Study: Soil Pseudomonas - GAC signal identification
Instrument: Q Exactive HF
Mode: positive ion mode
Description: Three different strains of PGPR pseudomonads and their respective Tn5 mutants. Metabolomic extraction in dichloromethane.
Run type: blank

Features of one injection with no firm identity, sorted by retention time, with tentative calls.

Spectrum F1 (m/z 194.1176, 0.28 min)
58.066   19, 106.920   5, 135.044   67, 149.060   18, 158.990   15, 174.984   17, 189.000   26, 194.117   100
Ion C11H16NO2+, likely [M+H]+ of C11H15NO2; structure open.
Peak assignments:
  194.117: precursor
  149.060: C9H9O2+ loss of C2H7N
  135.044: C8H7O2+ loss of C3H9N
  58.066: C3H8N+

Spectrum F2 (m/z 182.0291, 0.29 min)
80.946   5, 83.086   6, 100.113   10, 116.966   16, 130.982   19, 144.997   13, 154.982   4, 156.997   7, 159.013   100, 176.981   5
No annotation.

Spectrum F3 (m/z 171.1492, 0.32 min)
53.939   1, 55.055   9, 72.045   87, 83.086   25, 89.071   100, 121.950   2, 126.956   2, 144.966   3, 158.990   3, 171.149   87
Ion C9H19N2O+, likely [M+H]+ of C9H18N2O; structure open.
Possible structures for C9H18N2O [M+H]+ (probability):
  0.28 3-Cyclohexyl-1,1-dimethylurea, CN(C)C(=O)NC1CCCCC1
  0.72 not listed
Peak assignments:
  171.149: precursor
  89.071: C3H9N2O+ loss of C6H10
  83.086: C6H11+ loss of C3H8N2O
  72.045: C3H6NO+ loss of C6H13N
  55.055: C4H7+

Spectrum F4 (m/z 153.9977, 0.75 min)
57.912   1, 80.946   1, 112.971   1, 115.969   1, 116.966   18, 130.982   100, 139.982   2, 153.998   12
Reads as inorganic or metal-containing ion.

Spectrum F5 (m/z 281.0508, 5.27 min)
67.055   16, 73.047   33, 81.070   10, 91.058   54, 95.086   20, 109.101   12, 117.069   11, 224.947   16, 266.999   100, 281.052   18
Reads as siloxane background ion.

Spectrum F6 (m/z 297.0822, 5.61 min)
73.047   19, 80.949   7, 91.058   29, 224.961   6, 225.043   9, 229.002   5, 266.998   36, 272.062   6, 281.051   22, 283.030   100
Probably not a sample metabolite as such: iron adduct ion, FeC10H25O4S+.

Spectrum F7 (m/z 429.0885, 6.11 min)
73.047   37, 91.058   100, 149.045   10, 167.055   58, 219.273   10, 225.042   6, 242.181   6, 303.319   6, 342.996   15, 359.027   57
Reads as siloxane background ion.

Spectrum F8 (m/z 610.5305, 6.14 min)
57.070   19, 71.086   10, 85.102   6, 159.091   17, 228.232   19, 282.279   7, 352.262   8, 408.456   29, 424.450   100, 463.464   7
Low-mass fragments fit 159.091 C10H11N2+, 85.102 C6H13+, 71.086 C5H11+. Possible markers: 159.091 (tryptophan immonium). Formula candidates: C39H68N3O2+ (score 0.36, explains 56%).

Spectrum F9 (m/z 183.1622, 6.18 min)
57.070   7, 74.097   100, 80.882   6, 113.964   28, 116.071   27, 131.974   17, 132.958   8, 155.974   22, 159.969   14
Low-mass fragments fit 74.097 C4H12N+.

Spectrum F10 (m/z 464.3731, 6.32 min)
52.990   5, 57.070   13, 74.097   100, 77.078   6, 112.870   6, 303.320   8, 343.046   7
Tentative composition C28H50NO4+.
Peak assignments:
  74.097: C4H12N+
  57.070: C4H9+

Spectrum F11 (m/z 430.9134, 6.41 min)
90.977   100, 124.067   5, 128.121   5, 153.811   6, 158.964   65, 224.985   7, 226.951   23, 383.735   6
Probably not a sample metabolite as such: salt cluster ion, C6H6O12Na7+.

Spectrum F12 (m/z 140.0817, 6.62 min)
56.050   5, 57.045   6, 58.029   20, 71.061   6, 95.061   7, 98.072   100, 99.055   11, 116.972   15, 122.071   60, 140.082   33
Ion C6H10N3O+, likely [M+H]+ of C6H9N3O; structure open.
Peak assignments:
  140.082: precursor
  122.071: C6H8N3+ loss of H2O
  99.055: C4H7N2O+ loss of C2H3N
  98.072: C4H8N3+ loss of C2H2O
  95.061: C5H7N2+ loss of CH3NO
  71.061: C3H7N2+ loss of C3H3NO
  58.029: C2H4NO+ loss of C4H6N2
  57.045: C2H5N2+ loss of C4H5NO
  56.050: C3H6N+ loss of C3H4N2O

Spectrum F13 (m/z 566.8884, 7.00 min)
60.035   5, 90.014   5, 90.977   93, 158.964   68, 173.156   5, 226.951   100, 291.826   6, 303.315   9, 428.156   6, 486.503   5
Reads as inorganic or metal-containing ion.

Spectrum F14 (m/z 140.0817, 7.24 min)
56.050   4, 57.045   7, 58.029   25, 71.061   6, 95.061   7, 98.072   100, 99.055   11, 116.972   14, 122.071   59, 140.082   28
Ion C6H10N3O+, likely [M+H]+ of C6H9N3O; structure open.
Peak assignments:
  140.082: precursor
  122.071: C6H8N3+ loss of H2O
  99.055: C4H7N2O+ loss of C2H3N
  98.072: C4H8N3+ loss of C2H2O
  95.061: C5H7N2+ loss of CH3NO
  71.061: C3H7N2+ loss of C3H3NO
  58.029: C2H4NO+ loss of C4H6N2
  57.045: C2H5N2+ loss of C4H5NO
  56.050: C3H6N+ loss of C3H4N2O

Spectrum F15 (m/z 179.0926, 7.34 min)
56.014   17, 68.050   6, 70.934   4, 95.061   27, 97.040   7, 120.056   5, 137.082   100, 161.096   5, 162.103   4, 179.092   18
Ion C8H11N4O+, likely [M+H]+ of C8H10N4O; structure open.
Peak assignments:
  179.092: precursor
  137.082: C6H9N4+ loss of C2H2O
  120.056: C6H6N3+ loss of C2H5NO
  97.040: C4H5N2O+ loss of C4H6N2
  95.061: C5H7N2+ loss of C3H4N2O
  68.050: C4H6N+
  56.014: C2H2NO+

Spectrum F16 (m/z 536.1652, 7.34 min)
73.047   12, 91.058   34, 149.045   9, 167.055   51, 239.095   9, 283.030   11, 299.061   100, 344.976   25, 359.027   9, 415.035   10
Reads as siloxane background ion.

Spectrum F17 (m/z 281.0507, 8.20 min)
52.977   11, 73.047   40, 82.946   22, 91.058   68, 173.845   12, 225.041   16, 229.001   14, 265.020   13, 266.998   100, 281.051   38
Reads as siloxane background ion.

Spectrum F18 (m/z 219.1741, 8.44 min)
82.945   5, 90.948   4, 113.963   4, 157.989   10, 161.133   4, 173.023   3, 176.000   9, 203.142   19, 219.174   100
Tentative composition C15H23O+.

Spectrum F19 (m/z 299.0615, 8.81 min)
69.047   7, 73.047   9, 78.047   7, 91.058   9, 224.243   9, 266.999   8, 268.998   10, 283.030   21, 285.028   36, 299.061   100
Reads as metal adduct ion.

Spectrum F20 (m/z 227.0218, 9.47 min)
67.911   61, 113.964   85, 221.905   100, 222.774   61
Reads as inorganic or metal-containing ion.
